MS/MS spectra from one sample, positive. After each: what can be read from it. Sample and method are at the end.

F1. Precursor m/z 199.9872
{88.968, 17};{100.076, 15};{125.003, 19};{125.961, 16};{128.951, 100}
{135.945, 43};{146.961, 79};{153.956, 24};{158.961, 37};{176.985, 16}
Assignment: Reads as inorganic or metal-containing ion. Observed at 95 s.

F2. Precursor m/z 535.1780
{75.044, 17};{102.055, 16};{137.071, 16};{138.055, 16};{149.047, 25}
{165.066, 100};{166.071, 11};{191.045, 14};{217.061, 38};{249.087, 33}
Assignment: By mass alone: 102.055 C4H8NO2+, 75.044 C3H7O2+. Observed at 97 s.

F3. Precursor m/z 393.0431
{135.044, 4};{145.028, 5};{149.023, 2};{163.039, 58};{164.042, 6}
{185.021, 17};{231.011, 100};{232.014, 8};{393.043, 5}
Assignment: Tentatively 2-O-Caffeoylhydroxycitric acid, O=C(O)CC(O)(C(=O)O)C(OC(=O)C=Cc1ccc(O)c(O)c1)C(=O)O (C15H14O11, [M+Na]+). Observed at 97 s.
Chance of each structure for C15H14O11 [M+Na]+: 2-O-Caffeoylhydroxycitric acid, O=C(O)CC(O)(C(=O)O)C(OC(=O)C=Cc1ccc(O)c(O)c1)C(=O)O, p=59%; other, p=41%
Peak assignments: 145.028 C9H5O2+; 163.039 C9H7O3+; 185.021 C9H6NaO3+; 231.011 C6H8NaO8+; 393.043 C15H14NaO11+ (precursor)

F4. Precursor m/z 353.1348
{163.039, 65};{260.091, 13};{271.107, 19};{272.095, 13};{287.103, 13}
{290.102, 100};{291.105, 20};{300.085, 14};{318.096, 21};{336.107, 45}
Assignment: Tentative composition C16H21N2O7+. This spectrum alone may not be enough to confirm it. Observed at 98 s.
Peak assignments: 163.039 C9H7O3+; 260.091 C14H14NO4+ (C2H7NO3 lost); 271.107 C15H15N2O3+ (CH6O4 lost); 287.103 C15H15N2O4+ (CH6O3 lost); 290.102 C15H16NO5+ (CH5NO2 lost); 300.085 C16H14NO5+ (2 H2O + NH3 lost); 318.096 C16H16NO6+ (H2O + NH3 lost); 336.107 C16H18NO7+ (NH3 lost)

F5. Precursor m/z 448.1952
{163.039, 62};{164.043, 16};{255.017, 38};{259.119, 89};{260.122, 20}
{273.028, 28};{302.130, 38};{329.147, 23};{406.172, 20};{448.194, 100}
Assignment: Tentative composition C19H26N7O6+. Observed at 98 s.
Peak assignments: 163.039 C9H7O3+; 273.028 C13H7NO6+•; 329.147 C13H21N4O6+; 406.172 C18H24N5O6+ (CH2N2 lost); 448.194 C19H26N7O6+ (precursor)

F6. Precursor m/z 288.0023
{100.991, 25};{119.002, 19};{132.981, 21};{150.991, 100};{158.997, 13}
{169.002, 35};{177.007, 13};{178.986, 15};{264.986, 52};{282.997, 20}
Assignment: Probably not a sample metabolite as such: calcium adduct ion, CaC9H9N2O5Na+. Observed at 99 s.

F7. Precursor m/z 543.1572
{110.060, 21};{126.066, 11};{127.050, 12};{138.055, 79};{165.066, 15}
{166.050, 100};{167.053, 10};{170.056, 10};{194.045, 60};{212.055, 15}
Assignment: No confident match or formula. Observed at 99 s.

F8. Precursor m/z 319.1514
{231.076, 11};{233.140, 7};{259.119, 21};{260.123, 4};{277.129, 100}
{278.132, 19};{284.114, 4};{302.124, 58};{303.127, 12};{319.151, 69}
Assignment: Tentative composition C14H19N6O3+. Observed at 99 s.
Peak assignments: 231.076 C12H11N2O3+ (C2H8N4 lost); 233.140 C12H17N4O+ (C2H2N2O2 lost); 259.119 C13H15N4O2+ (CH4N2O lost); 277.129 C13H17N4O3+ (CH2N2 lost); 302.124 C14H16N5O3+ (NH3 lost); 319.151 C14H19N6O3+ (precursor)

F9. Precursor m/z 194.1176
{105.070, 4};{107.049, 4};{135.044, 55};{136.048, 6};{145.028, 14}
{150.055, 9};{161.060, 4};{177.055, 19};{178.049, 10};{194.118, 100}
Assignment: Tentative composition C11H16NO2+. Observed at 100 s.
Peak assignments: 105.070 C8H9+ (C3H7NO2 lost); 107.049 C7H7O+ (C4H9NO lost); 135.044 C8H7O2+ (C3H9N lost); 150.055 C8H8NO2+ (C3H8 lost); 194.118 C11H16NO2+ (precursor)

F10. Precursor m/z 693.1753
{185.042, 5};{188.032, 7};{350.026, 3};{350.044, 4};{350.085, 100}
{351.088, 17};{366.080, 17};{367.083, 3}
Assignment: Not annotated. Observed at 102 s.

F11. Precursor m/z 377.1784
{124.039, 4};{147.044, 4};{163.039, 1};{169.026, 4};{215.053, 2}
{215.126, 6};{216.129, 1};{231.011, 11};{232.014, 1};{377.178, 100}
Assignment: Tentative composition C15H30NaO9+. Observed at 102 s.
Peak assignments: 147.044 C9H7O2+; 163.039 C9H7O3+; 215.053 C7H12NaO6+; 215.126 C9H20NaO4+; 377.178 C15H30NaO9+ (precursor)

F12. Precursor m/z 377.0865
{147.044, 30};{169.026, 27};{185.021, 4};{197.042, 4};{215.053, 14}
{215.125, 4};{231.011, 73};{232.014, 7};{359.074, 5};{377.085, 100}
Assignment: Tentatively Chlorogenic Acid, O=C(C=Cc1ccc(O)c(O)c1)OC1CC(O)(C(=O)O)CC(O)C1O (C16H18O9, [M+Na]+). Likely class: Organooxygen compounds. Observed at 105 s.
Chance of each structure for C16H18O9 [M+Na]+: Chlorogenic Acid, O=C(C=Cc1ccc(O)c(O)c1)OC1CC(O)(C(=O)O)CC(O)C1O, p=60%; Cryptochlorogenic acid, O=C(C=Cc1ccc(O)c(O)c1)OC1C(O)CC(O)(C(=O)O)CC1O, p=9%; 1-Caffeoylquinic acid, O=C(C=Cc1ccc(O)c(O)c1)OC1(C(=O)O)CC(O)C(O)C(O)C1, p=3%; other, p=28%
Peak assignments: 147.044 C9H7O2+; 169.026 C9H6NaO2+; 185.021 C9H6NaO3+; 197.042 C7H10NaO5+; 215.053 C7H12NaO6+; 231.011 C6H8NaO8+; 359.074 C16H16NaO8+ (H2O lost); 377.085 C16H18NaO9+ (precursor)

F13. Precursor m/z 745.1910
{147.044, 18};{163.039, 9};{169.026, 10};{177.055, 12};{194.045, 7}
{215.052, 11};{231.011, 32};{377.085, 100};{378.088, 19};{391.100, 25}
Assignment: Likely formula C33H38O18 ([M+Na]+, ion C33H38NaO18+). A better scan would help confirm this. Observed at 106 s.
Peak assignments: 147.044 C9H7O2+; 163.039 C9H7O3+; 169.026 C9H6NaO2+; 177.055 C10H9O3+; 215.052 C7H12NaO6+; 231.011 C6H8NaO8+

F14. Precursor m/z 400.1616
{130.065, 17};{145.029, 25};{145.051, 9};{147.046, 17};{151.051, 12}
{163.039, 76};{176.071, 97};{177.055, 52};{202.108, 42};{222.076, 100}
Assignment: By mass alone: 130.065 C9H8N+. Observed at 106 s.

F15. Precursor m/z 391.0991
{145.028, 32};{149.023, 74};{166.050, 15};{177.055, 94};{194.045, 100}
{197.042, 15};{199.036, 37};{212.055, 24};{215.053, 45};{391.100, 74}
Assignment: The ion is C17H20NaO9+. Observed at 106 s.
Peak assignments: 145.028 C9H5O2+; 149.023 C8H5O3+; 177.055 C10H9O3+; 197.042 C7H10NaO5+; 199.036 C10H8NaO3+; 215.053 C7H12NaO6+; 391.100 C17H20NaO9+ (precursor)

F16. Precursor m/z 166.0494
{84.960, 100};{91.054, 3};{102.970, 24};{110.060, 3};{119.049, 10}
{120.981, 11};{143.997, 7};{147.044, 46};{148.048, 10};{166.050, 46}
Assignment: The ion is C8H8NO3+. Possibly formed in the source. Some main peaks are unassigned, so the spectrum may be mixed. Observed at 107 s.

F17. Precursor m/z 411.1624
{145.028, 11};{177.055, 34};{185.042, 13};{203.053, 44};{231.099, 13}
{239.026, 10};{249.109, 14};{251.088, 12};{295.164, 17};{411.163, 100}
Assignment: Likely formula C18H28O9 ([M+Na]+, ion C18H28NaO9+). A better scan would help confirm this. Observed at 107 s.
Chance of each structure for C18H28O9 [M+Na]+: CC=CC(CC1C(=O)CCC1CC(=O)O)OC1OC(CO)C(O)C(O)C1O, p=8%; beta-Glucopyranosyl-11-hydroxyjasmonic acid, CC(C=CCC1C(=O)CCC1CC(=O)O)OC1OC(CO)C(O)C(O)C1O, p=4%; other, p=88%
Peak assignments: 145.028 C9H5O2+; 177.055 C10H9O3+; 185.042 C6H10NaO5+; 203.053 C6H12NaO6+; 231.099 C12H16NaO3+; 249.109 C12H18NaO4+; 251.088 C11H16NaO5+; 411.163 C18H28NaO9+ (precursor)

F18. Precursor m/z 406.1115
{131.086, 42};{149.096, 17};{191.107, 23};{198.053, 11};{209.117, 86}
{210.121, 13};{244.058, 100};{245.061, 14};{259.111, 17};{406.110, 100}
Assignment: Neutral losses: C6H10O5 to 244.058. By mass alone: 131.086 C10H11+. Observed at 107 s.

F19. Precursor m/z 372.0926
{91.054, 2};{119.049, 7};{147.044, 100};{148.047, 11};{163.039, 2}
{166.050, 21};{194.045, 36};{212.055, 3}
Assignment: Tentative composition C15H18NO10+. Observed at 109 s.
Chance of each structure for C15H14O10 [M+NH4]+: O=C(O)CC(O)(C(=O)O)C(OC(=O)C=Cc1ccc(O)cc1)C(=O)O, p=30%; other, p=70%
Peak assignments: 119.049 C8H7O+; 147.044 C9H7O2+; 166.050 C8H8NO3+; 194.045 C9H8NO4+

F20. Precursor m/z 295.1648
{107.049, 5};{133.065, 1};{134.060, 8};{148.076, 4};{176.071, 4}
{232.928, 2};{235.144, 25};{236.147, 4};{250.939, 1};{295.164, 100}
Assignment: Tentatively H-Tyr-Leu-OH, CC(C)CC(NC(=O)C(N)Cc1ccc(O)cc1)C(=O)O or a related isomer (C15H22N2O4, [M+H]+). A better scan would help confirm this. Observed at 109 s.
Chance of each structure for C15H22N2O4 [M+H]+: H-Tyr-Leu-OH, CC(C)CC(NC(=O)C(N)Cc1ccc(O)cc1)C(=O)O, p=5%; H-Tyr-Ile-OH, CCC(C)C(NC(=O)C(N)Cc1ccc(O)cc1)C(=O)O, p=5%; CCCCC(NC(=O)C(N)Cc1ccc(O)cc1)C(=O)O, p=3%; other, p=87%
Peak assignments: 107.049 C7H7O+; 134.060 C8H8NO+; 148.076 C9H10NO+; 176.071 C10H10NO2+; 235.144 C13H19N2O2+ (C2H4O2 lost); 295.164 C15H23N2O4+ (precursor)

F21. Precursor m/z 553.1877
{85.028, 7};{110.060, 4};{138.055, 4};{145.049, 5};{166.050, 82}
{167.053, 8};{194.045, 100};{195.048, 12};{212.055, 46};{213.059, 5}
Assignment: Tentatively DIBOA dihexose, COc1ccc2c(c1)OC(OC1OC(CO)C(O)C(OC3OC(CO)C(O)C(O)C3O)C1O)C(=O)N2O or a related isomer (C21H29NO15, [M+NH4]+). Likely class: Benzoxazines. Observed at 109 s.
Chance of each structure for C21H29NO15 [M+NH4]+: DIBOA dihexose, COc1ccc2c(c1)OC(OC1OC(CO)C(O)C(OC3OC(CO)C(O)C(O)C3O)C1O)C(=O)N2O, p=26%; COc1ccc2c(c1)OC(OC1OC(CO)C(O)C(O)C1O)C(=O)N2OC1OC(CO)C(O)C(O)C1O, p=13%; COc1ccc2c(c1)OC(OC1OC(COC3OC(CO)C(O)C(O)C3O)C(O)C(O)C1O)C(=O)N2O (in silico), p=5%; COc1ccc2c(c1)OC(OC1OC(CO)C(OC3OC(CO)C(O)C(O)C3O)C(O)C1O)C(=O)N2O (in silico), p=3%; DIMBOA + O-Hex-Hex, COc1ccc2c(c1)OC(OC1OC(CO)C(O)C(O)C1OC1OC(CO)C(O)C(O)C1O)C(=O)N2O (in silico), p=3%; other, p=50%
Peak assignments: 85.028 C4H5O2+; 138.055 C7H8NO2+; 145.049 C6H9O4+; 166.050 C8H8NO3+; 194.045 C9H8NO4+; 212.055 C9H10NO5+

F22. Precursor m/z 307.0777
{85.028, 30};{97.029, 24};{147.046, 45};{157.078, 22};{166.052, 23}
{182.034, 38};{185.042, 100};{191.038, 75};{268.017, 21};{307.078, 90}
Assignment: By mass alone: 97.029 C5H5O2+, 85.028 C4H5O2+. Observed at 109 s.

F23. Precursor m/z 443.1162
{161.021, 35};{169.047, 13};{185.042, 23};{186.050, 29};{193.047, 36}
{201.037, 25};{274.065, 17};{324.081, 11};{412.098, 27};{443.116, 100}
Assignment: Likely formula C17H24O12 ([M+Na]+, ion C17H24NaO12+). Observed at 110 s.
Peak assignments: 161.021 C7H6NaO3+; 169.047 C6H10NaO4+; 185.042 C6H10NaO5+; 193.047 C8H10NaO4+; 201.037 C6H10NaO6+; 324.081 C13H17NaO8+•; 412.098 C16H21NaO11+•; 443.116 C17H24NaO12+ (precursor)

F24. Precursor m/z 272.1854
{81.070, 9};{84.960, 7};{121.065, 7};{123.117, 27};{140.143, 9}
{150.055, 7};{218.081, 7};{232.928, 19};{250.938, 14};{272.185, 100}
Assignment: Tentative composition C14H26NO4+. Observed at 110 s.

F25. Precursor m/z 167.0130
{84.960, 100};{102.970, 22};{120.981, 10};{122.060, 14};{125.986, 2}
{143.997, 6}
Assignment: Reads as inorganic or metal-containing ion. Observed at 110 s.

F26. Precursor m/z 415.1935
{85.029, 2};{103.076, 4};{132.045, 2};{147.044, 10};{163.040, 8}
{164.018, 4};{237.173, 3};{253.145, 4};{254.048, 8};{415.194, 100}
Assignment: By mass alone: 103.076 C5H11O2+, 85.029 C4H5O2+. Observed at 111 s.

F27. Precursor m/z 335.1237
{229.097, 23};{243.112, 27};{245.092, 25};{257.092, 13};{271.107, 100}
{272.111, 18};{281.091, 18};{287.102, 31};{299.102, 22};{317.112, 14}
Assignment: Likely formula C16H18N2O6 ([M+H]+, ion C16H19N2O6+). Observed at 111 s.
Peak assignments: 229.097 C13H13N2O2+; 243.112 C14H15N2O2+ (C2H4O4 lost); 245.092 C13H13N2O3+ (C3H6O3 lost); 257.092 C14H13N2O3+ (C2H6O3 lost); 271.107 C15H15N2O3+ (CH2O2 + H2O lost); 281.091 C16H13N2O3+ (3 H2O lost); 287.102 C15H15N2O4+ (CH4O2 lost); 299.102 C16H15N2O4+ (2 H2O lost); 317.112 C16H17N2O5+ (H2O lost)

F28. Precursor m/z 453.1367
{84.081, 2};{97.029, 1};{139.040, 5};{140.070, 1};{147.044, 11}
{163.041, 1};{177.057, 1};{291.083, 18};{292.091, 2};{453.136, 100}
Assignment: Likely formula C19H26O11 ([M+Na]+, ion C19H26NaO11+). A better scan would help confirm this. Observed at 112 s.
Peak assignments: 97.029 C5H5O2+; 147.044 C9H7O2+; 291.083 C13H16NaO6+; 453.136 C19H26NaO11+ (precursor)

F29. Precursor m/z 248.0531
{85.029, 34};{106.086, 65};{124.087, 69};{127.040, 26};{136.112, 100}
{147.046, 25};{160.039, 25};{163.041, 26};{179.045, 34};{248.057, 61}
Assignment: By mass alone: 106.086 C4H12NO2+, 85.029 C4H5O2+. Observed at 112 s.

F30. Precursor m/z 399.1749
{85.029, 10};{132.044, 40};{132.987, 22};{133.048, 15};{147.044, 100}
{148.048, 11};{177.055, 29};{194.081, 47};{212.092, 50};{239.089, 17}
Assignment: Tentative composition C18H27N2O8+. A better scan would help confirm this. Observed at 113 s.
Peak assignments: 85.029 C4H5O2+; 132.044 C8H6NO+; 132.987 C2HN2O5+; 147.044 C9H7O2+; 177.055 C10H9O3+; 194.081 C10H12NO3+; 212.092 C10H14NO4+; 239.089 C7H15N2O7+

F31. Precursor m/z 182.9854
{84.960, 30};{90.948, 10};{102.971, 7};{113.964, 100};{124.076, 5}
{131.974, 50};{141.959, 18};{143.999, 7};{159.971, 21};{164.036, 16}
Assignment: Reads as inorganic or metal-containing ion. Observed at 113 s.

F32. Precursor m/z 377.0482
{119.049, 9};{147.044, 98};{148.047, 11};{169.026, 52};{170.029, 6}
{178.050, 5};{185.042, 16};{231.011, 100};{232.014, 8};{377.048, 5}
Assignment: Tentatively O=C(O)CC(O)(C(=O)O)C(OC(=O)C=Cc1ccc(O)cc1)C(=O)O (C15H14O10, [M+Na]+). Observed at 114 s.
Chance of each structure for C15H14O10 [M+Na]+: O=C(O)CC(O)(C(=O)O)C(OC(=O)C=Cc1ccc(O)cc1)C(=O)O, p=61%; other, p=39%
Peak assignments: 119.049 C8H7O+; 147.044 C9H7O2+; 169.026 C9H6NaO2+; 231.011 C6H8NaO8+; 377.048 C15H14NaO10+ (precursor)

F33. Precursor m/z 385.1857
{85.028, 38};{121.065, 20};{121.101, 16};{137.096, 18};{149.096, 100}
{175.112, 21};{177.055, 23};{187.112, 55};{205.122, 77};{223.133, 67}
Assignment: Likely formula C19H28O8 ([M+H]+, ion C19H29O8+). Observed at 114 s.
Peak assignments: 85.028 C4H5O2+; 121.065 C8H9O+; 137.096 C9H13O+; 149.096 C10H13O+; 175.112 C12H15O+; 177.055 C10H9O3+; 187.112 C13H15O+; 205.122 C13H17O2+; 223.133 C13H19O3+

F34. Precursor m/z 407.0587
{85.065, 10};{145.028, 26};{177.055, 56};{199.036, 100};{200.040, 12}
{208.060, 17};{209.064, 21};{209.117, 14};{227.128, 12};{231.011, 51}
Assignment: Tentatively 2-Feruloylhydroxycitric acid, COc1cc(C=CC(=O)OC(C(=O)O)C(O)(CC(=O)O)C(=O)O)ccc1O or a related isomer (C16H16O11, [M+Na]+). Observed at 115 s.
Chance of each structure for C16H16O11 [M+Na]+: 2-Feruloylhydroxycitric acid, COc1cc(C=CC(=O)OC(C(=O)O)C(O)(CC(=O)O)C(=O)O)ccc1O, p=38%; other, p=62%
Peak assignments: 85.065 C5H9O+; 145.028 C9H5O2+; 177.055 C10H9O3+; 199.036 C10H8NaO3+; 231.011 C6H8NaO8+

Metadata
Source: Zea mays with Bacillus subtilis
Mass spectrometer: Q-Exactive
Preparation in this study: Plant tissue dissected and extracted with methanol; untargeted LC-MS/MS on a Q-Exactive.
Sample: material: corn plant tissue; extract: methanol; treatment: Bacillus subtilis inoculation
Study: Corn-Bacillus Interaction V
